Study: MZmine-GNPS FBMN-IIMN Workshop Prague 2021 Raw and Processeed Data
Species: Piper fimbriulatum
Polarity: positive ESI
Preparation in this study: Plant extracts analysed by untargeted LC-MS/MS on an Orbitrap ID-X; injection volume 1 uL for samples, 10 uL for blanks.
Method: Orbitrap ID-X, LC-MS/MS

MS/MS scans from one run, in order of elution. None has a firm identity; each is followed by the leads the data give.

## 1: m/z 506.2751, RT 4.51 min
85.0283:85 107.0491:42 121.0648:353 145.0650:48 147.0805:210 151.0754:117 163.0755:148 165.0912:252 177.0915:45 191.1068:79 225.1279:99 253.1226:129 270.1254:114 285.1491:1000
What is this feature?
Low-mass fragments fit 165.0912 C10H13O2+, 151.0754 C9H11O2+, 121.0648 C8H9O+, 85.0283 C4H5O2+. No confident formula. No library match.

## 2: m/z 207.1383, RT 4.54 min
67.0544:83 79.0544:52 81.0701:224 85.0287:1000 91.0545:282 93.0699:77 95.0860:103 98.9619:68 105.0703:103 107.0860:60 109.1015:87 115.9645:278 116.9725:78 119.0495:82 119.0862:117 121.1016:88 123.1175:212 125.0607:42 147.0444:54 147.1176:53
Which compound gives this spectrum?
The ion is C13H19O2+. A better scan would help confirm this.
Annotated peaks: 123.1175 C9H15+ (loss of C4H4O2); 121.1016 C9H13+ (loss of C4H6O2); 119.0495 C8H7O+ (loss of C5H12O); 109.1015 C8H13+ (loss of C5H6O2); 107.0860 C8H11+; 105.0703 C8H9+; 95.0860 C7H11+; 93.0699 C7H9+; 91.0545 C7H7+; 85.0287 C4H5O2+; 81.0701 C6H9+; 79.0544 C6H7+; 67.0544 C5H7+

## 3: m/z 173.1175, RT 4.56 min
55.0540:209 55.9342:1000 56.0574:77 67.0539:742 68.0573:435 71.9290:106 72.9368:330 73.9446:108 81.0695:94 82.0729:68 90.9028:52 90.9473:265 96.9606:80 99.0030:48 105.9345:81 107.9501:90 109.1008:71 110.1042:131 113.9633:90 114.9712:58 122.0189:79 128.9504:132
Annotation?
C9H17O3+; most likely C9H16O3 as [M+H]+. No structure assigned. Some main peaks are unassigned, so the spectrum may be mixed.

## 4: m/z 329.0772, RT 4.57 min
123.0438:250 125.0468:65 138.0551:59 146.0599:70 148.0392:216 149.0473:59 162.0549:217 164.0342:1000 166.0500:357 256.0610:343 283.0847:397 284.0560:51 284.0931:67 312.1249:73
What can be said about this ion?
Tentative composition C16H13N2O6+.
Annotated peaks: 166.0500 C8H8NO3+; 164.0342 C8H6NO3+; 162.0549 C9H8NO2+; 148.0392 C8H6NO2+; 146.0599 C9H8NO+; 138.0551 C7H8NO2+; 123.0438 C7H7O2+
Possible structures for C16H12N2O6 [M+H]+ (probability): O=C1c2c(ccc(O)c2O)CN1N1Cc2ccc(O)c(O)c2C1=O 0.13; Oc1cc2[nH]cc(OOc3c[nH]c4cc(O)c(O)cc34)c2cc1O (in silico) 0.04; not listed 0.83

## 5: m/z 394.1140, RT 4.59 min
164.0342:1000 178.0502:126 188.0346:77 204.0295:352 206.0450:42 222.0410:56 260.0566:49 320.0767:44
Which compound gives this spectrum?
Tentative composition C18H20NO9+.
Annotated peaks: 320.0767 C15H14NO7+ (loss of C3H6O2); 206.0450 C10H8NO4+; 204.0295 C10H6NO4+; 188.0346 C10H6NO3+; 178.0502 C9H8NO3+; 164.0342 C8H6NO3+

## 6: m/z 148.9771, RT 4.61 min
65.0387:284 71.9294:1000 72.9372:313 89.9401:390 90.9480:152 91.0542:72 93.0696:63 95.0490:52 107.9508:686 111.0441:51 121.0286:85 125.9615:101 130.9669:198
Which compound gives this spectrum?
Reads as inorganic or metal-containing ion.

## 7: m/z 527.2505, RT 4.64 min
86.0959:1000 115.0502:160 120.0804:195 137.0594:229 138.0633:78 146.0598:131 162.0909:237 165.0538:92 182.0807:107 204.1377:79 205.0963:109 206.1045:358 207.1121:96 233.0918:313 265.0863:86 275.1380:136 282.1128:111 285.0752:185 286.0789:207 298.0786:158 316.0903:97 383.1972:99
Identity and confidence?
Tentative composition C27H35N4O7+.
Annotated peaks: 298.0786 C12H14N2O7+•; 286.0789 C11H14N2O7+•; 285.0752 C16H13O5+; 282.1128 C17H16NO3+; 275.1380 C15H19N2O3+; 233.0918 C12H13N2O3+; 207.1121 C11H15N2O2+; 206.1045 C11H14N2O2+•; 205.0963 C11H13N2O2+; 204.1377 C13H18NO+; 182.0807 C9H12NO3+; 165.0538 C9H9O3+; 162.0909 C10H12NO+; 146.0598 C9H8NO+; 137.0594 C8H9O2+; 120.0804 C8H10N+; 115.0502 C4H7N2O2+; 86.0959 C5H12N+

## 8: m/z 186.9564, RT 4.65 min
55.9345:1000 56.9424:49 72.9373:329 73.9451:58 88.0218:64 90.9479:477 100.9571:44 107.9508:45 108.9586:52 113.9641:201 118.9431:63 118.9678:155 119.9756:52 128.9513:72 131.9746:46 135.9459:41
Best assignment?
Reads as inorganic or metal-containing ion.

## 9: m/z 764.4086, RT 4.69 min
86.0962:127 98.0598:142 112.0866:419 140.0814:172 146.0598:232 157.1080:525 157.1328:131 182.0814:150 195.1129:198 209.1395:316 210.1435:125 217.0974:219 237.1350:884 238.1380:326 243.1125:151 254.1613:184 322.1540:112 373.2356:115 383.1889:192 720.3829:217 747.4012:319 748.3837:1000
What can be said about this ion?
Low-mass fragments fit 157.1328 C8H17N2O+, 157.1080 C6H13N4O+, 140.0814 C6H10N3O+, 112.0866 C5H10N3+, 98.0598 C5H8NO+, 86.0962 C5H12N+. No confident formula. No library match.

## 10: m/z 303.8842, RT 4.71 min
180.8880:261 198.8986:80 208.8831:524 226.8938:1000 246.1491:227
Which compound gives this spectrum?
Reads as inorganic or metal-containing ion.

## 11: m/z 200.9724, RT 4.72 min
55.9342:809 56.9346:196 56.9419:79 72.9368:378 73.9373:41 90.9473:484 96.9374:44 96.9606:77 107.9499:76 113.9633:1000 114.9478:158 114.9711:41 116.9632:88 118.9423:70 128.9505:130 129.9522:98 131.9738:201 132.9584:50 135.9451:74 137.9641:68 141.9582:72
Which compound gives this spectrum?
Reads as inorganic or metal-containing ion.

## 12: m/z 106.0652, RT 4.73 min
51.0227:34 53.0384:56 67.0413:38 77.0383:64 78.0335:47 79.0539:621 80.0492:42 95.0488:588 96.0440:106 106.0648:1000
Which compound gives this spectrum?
The ion is C7H8N+.

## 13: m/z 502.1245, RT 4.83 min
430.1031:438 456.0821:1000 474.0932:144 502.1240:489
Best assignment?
Mass differences fit C2H6O to 456.0821. Candidate ion formulas, none certain: C26H20N3O8+ (94% of fragment height). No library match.

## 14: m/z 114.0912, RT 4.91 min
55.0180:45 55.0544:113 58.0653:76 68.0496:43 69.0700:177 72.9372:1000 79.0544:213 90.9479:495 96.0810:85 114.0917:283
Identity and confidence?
The ion is C6H12NO+. Some main peaks are unassigned, so the spectrum may be mixed.

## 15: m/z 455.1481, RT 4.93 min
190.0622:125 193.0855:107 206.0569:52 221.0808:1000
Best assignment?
Candidate ion formulas, none certain: C28H23O6+ (81% of fragment height). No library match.

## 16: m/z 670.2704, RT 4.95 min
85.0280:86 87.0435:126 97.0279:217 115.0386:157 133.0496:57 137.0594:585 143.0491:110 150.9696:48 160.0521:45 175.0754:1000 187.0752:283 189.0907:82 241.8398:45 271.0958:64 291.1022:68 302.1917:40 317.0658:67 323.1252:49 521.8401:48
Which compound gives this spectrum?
[M+NH4]+ of C31H40O15; a weak lead is COc1cc(C2OCC3C(c4ccc(OC5OC(COC6OCC(O)(CO)C6O)C(O)C(O)C5O)c(OC)c4)OCC23)ccc1O or something close to it. Class: Lignan glycosides.
Annotated peaks: 317.0658 C16H13O7+; 271.0958 C16H15O4+; 189.0907 C12H13O2+; 187.0752 C12H11O2+; 175.0754 C11H11O2+; 143.0491 C10H7O+; 137.0594 C8H9O2+; 133.0496 C5H9O4+; 115.0386 C5H7O3+; 97.0279 C5H5O2+; 87.0435 C4H7O2+; 85.0280 C4H5O2+
Possible structures for C31H40O15 [M+NH4]+ (probability): COc1cc(C2OCC3C(c4ccc(OC5OCC(O)(CO)C5O)c(OC)c4)OCC23)ccc1OC1OC(CO)C(O)C(O)C1O 0.24; COc1cc(C2OCC3C(c4ccc(OC5OC(COC6OCC(O)(CO)C6O)C(O)C(O)C5O)c(OC)c4)OCC23)ccc1O 0.06; COc1cc(C2OCC3C(c4ccc(OC5OC(CO)C(O)C(O)C5OC5OCC(O)(CO)C5O)c(OC)c4)OCC23)ccc1O 0.05; not listed 0.65

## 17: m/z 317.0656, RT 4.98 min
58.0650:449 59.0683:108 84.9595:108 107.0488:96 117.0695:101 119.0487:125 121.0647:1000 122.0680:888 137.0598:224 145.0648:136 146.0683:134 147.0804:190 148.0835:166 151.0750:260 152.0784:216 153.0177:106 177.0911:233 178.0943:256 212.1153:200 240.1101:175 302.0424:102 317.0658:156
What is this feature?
Low-mass fragments fit 137.0598 C8H9O2+, 121.0647 C8H9O+, 117.0695 C9H9+, 107.0488 C7H7O+, 58.0650 C3H8N+. No confident formula. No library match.

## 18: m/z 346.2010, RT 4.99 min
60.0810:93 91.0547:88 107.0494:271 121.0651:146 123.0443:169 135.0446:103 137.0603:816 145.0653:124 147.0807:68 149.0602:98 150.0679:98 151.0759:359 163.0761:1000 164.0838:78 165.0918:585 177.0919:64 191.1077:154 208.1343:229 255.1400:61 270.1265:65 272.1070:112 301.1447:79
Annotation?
Low-mass fragments fit 123.0443 C7H7O2+, 121.0651 C8H9O+, 107.0494 C7H7O+, 60.0810 C3H10N+. No confident formula. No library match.

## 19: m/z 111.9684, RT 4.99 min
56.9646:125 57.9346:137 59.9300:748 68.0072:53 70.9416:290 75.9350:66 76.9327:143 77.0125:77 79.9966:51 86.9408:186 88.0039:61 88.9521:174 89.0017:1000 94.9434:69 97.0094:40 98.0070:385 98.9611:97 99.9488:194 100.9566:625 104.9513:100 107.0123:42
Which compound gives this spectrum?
Reads as inorganic or metal-containing ion.

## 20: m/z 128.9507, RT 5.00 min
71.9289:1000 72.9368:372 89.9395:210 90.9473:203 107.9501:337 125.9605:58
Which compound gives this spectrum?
Reads as inorganic or metal-containing ion.

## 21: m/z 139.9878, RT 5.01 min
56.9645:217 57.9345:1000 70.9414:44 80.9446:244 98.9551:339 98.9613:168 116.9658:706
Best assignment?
Reads as inorganic or metal-containing ion.

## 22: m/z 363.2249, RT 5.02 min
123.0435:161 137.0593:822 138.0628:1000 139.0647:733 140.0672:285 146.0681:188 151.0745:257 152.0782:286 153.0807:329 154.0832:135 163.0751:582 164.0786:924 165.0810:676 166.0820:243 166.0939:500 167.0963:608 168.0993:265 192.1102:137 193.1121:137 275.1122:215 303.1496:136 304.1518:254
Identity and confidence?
Low-mass fragments fit 123.0435 C7H7O2+. No confident formula. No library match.
